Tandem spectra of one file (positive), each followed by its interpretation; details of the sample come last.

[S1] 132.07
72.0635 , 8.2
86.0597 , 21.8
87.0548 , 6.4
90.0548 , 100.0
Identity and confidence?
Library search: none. Formula: undetermined. Elutes at 738 s.

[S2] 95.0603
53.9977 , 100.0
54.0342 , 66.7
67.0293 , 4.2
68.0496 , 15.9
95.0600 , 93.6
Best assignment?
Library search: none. Formula: undetermined. Low-mass fragments fit 68.0496 C4H6N+, 54.0342 C3H4N+. Elutes at 740 s.

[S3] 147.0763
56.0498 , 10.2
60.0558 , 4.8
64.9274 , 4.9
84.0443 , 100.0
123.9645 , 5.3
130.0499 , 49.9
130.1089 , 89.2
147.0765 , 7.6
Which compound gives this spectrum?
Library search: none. Formula: undetermined. Low-mass fragments fit 130.0499 C5H8NO3+, 84.0443 C4H6NO+, 56.0498 C3H6N+. Often a marker: 84.0443 (glutamate or glutamine fragment); isomers are possible. Elutes at 741 s.

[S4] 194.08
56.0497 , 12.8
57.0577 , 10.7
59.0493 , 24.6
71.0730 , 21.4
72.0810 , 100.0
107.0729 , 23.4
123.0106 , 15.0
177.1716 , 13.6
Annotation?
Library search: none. Formula: undetermined. Low-mass fragments fit 72.0810 C4H10N+, 59.0493 C3H7O+, 56.0497 C3H6N+. Elutes at 862 s.

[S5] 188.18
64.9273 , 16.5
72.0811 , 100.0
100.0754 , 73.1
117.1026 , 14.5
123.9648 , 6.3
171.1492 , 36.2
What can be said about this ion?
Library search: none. Formula: undetermined. Elutes at 1008 s.

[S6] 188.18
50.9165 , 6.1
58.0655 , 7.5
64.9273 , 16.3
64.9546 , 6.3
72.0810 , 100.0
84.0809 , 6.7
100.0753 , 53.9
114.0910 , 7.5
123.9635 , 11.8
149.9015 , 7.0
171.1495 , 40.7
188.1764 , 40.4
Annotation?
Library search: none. Formula: undetermined. Elutes at 1101 s.

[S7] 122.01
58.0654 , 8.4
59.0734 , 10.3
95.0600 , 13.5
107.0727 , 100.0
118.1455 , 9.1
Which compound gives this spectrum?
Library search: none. Formula: undetermined. Elutes at 1109 s.

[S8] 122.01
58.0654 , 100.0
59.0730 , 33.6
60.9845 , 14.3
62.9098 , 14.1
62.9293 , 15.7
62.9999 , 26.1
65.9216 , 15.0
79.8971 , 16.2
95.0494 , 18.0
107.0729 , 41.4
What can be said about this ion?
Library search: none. Formula: undetermined. Elutes at 1133 s.

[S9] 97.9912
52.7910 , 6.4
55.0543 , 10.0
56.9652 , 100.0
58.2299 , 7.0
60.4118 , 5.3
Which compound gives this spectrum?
Likely inorganic or metal-containing ion. Estimated probability 0.80. Elutes at 1168 s.

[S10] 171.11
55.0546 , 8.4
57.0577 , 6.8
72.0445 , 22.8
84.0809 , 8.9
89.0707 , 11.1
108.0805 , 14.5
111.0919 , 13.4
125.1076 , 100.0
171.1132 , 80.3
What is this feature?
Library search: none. Formula: undetermined. Low-mass fragments fit 89.0707 C3H9N2O+. Elutes at 1237 s.

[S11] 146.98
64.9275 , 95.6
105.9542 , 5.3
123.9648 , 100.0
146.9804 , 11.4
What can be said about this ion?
Likely inorganic or metal-containing ion. Estimated probability 0.80. Elutes at 1420 s.

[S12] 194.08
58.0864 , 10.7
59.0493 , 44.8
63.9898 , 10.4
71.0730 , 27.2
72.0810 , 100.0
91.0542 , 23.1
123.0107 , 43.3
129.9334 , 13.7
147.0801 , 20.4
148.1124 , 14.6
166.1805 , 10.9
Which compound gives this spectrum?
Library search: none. Formula: undetermined. Low-mass fragments fit 147.0801 C10H11O+, 91.0542 C7H7+, 72.0810 C4H10N+, 59.0493 C3H7O+. Often a marker: 91.0542 (benzyl or tropylium); isomers are possible. Elutes at 1440 s.

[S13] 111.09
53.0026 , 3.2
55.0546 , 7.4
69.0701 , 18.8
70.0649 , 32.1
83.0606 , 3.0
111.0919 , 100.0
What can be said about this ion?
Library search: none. Formula: undetermined. Low-mass fragments fit 83.0606 C4H7N2+, 70.0649 C4H8N+, 69.0701 C5H9+. Often a marker: 70.0649 (proline immonium); isomers are possible. Elutes at 1440 s.

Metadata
Source: Homo sapiens
MS platform: Q Exactive
Study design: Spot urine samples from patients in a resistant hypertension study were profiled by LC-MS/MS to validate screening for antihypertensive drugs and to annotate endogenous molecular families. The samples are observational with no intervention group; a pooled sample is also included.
This injection: smoking: ExSmoker; material: urine; clinical group: resistant hypertension patients; method: pHILIC, Q Exactive, positive mode MS/MS; extract: chloroform/methanol/water (1:3:1)
Dataset: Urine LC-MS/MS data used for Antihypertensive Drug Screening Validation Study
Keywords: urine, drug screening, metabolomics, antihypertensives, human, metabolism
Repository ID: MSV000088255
